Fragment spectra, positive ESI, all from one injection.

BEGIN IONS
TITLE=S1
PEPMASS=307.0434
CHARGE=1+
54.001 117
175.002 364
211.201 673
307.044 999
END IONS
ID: The ion is C10H12KN4O5+. Another ion of the same compound would help confirm this. Retention 461 s.

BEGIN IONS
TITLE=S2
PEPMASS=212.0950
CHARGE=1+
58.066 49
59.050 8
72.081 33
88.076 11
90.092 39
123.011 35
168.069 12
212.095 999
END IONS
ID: The ion is C7H18NO4S+. Class: Organic sulfonic acids and derivatives. Retention 1020 s.
Annotated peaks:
- 58.066: C3H8N+
- 59.050: C3H7O+
- 72.081: C4H10N+
- 88.076: C4H10NO+
- 90.092: C4H12NO+
- 123.011: C3H7O3S+
- 168.069: C5H14NO3S+
- 212.095: C7H18NO4S+ (precursor)
Ranked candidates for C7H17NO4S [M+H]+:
- C[N+](C)(CCO)CCCS(=O)(=O)[O-] (0.30)
- something else (0.70)

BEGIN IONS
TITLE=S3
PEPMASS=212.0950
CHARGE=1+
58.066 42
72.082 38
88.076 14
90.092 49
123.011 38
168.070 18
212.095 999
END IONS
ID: The ion is C7H18NO4S+. Class: Organic sulfonic acids and derivatives. Retention 1561 s.
Annotated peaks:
- 58.066: C3H8N+
- 72.082: C4H10N+
- 88.076: C4H10NO+
- 90.092: C4H12NO+
- 123.011: C3H7O3S+
- 168.070: C5H14NO3S+
- 212.095: C7H18NO4S+ (precursor)
Ranked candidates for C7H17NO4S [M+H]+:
- C[N+](C)(CCO)CCCS(=O)(=O)[O-] (0.30)
- something else (0.70)

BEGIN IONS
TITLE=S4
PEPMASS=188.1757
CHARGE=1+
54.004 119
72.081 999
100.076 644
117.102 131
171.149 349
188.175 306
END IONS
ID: Likely N1-Acetylspermidine, CC(=O)NCCCNCCCCN (C9H21N3O, [M+H]+). Class: Carboximidic acids and derivatives. Retention 1300 s.
Annotated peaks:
- 72.081: C4H10N+ (*CCCCN)
- 100.076: C5H10NO+ (*CCCNC(C)=O)
- 117.102: C5H13N2O+ (*NCCCNC(C)=O)
- 171.149: C9H19N2O+
- 188.175: C9H22N3O+ (precursor)
Ranked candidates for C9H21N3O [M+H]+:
- N1-Acetylspermidine, CC(=O)NCCCNCCCCN (0.71)
- something else (0.29)

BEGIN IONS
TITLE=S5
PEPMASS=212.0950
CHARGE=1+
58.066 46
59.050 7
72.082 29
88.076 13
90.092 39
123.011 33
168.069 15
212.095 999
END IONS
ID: The ion is C7H18NO4S+. Class: Organic sulfonic acids and derivatives. Retention 711 s.
Annotated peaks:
- 58.066: C3H8N+
- 59.050: C3H7O+
- 72.082: C4H10N+
- 88.076: C4H10NO+
- 90.092: C4H12NO+
- 123.011: C3H7O3S+
- 168.069: C5H14NO3S+
- 212.095: C7H18NO4S+ (precursor)
Ranked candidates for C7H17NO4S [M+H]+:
- C[N+](C)(CCO)CCCS(=O)(=O)[O-] (0.30)
- something else (0.70)

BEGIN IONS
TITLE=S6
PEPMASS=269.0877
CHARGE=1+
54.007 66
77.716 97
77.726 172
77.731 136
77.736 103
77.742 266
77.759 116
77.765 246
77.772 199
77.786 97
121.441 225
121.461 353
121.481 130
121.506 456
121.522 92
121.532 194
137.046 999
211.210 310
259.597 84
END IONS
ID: The ion is C10H13N4O5+. Much of the strong signal is not assigned to this ion. Retention 461 s.

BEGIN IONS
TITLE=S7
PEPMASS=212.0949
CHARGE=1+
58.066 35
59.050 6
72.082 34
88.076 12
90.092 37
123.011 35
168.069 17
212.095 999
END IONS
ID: The ion is C7H18NO4S+. Class: Organic sulfonic acids and derivatives. Retention 480 s.
Annotated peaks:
- 58.066: C3H8N+
- 59.050: C3H7O+
- 72.082: C4H10N+
- 88.076: C4H10NO+
- 90.092: C4H12NO+
- 123.011: C3H7O3S+
- 168.069: C5H14NO3S+
- 212.095: C7H18NO4S+ (precursor)
Ranked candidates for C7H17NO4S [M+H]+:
- C[N+](C)(CCO)CCCS(=O)(=O)[O-] (0.30)
- something else (0.70)

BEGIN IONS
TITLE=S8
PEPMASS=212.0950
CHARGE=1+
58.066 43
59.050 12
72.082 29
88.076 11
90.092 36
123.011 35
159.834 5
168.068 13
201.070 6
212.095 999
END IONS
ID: The ion is C7H18NO4S+. Class: Organic sulfonic acids and derivatives. Retention 1330 s.
Annotated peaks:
- 58.066: C3H8N+
- 59.050: C3H7O+
- 72.082: C4H10N+
- 88.076: C4H10NO+
- 90.092: C4H12NO+
- 123.011: C3H7O3S+
- 212.095: C7H18NO4S+ (precursor)
Ranked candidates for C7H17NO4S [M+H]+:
- C[N+](C)(CCO)CCCS(=O)(=O)[O-] (0.30)
- something else (0.70)

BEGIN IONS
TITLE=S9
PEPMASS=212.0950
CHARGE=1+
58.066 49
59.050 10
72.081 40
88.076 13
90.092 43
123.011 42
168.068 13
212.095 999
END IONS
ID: The ion is C7H18NO4S+. Class: Organic sulfonic acids and derivatives. Retention 865 s.
Annotated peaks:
- 58.066: C3H8N+
- 59.050: C3H7O+
- 72.081: C4H10N+
- 88.076: C4H10NO+
- 90.092: C4H12NO+
- 123.011: C3H7O3S+
- 168.068: C5H14NO3S+
- 212.095: C7H18NO4S+ (precursor)
Ranked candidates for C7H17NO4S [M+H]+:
- C[N+](C)(CCO)CCCS(=O)(=O)[O-] (0.30)
- something else (0.70)

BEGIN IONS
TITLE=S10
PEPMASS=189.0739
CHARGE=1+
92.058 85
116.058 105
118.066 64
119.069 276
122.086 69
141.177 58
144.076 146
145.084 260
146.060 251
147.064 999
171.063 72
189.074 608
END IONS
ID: Reads as siloxane background ion. Retention 493 s.

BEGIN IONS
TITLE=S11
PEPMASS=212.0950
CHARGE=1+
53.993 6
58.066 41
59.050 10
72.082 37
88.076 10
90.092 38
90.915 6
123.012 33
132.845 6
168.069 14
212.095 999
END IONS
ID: The ion is C7H18NO4S+. Class: Organic sulfonic acids and derivatives. Retention 1098 s.
Annotated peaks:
- 58.066: C3H8N+
- 59.050: C3H7O+
- 72.082: C4H10N+
- 88.076: C4H10NO+
- 90.092: C4H12NO+
- 123.012: C3H7O3S+
- 168.069: C5H14NO3S+
- 212.095: C7H18NO4S+ (precursor)
Ranked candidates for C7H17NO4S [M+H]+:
- C[N+](C)(CCO)CCCS(=O)(=O)[O-] (0.30)
- something else (0.70)

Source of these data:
Organism: Homo sapiens
Mass spectrometer: Thermo Q Exactive HF hybrid Orbitrap
Preparation in this study: Lipid extraction (Vorkas method), dried and resolubilized in isopropanol:acetonitrile:water; UPLC-MS/MS on CSH-C18 column, Q Exactive HF, polarity switching, data-dependent Top 10; LipidBlast search.
Material: cultured PDAC cells
Treatment: vehicle (PBS)
Sample metadata: chromatography: HILIC; WatersTM CSH-C18 (2.1 x100 mm, 1.7 μm)
Data set: Targeting Pancreatic Cancer Metabolic Dependencies through Glutamine Antagonism (Lipidomics-human)
Accession: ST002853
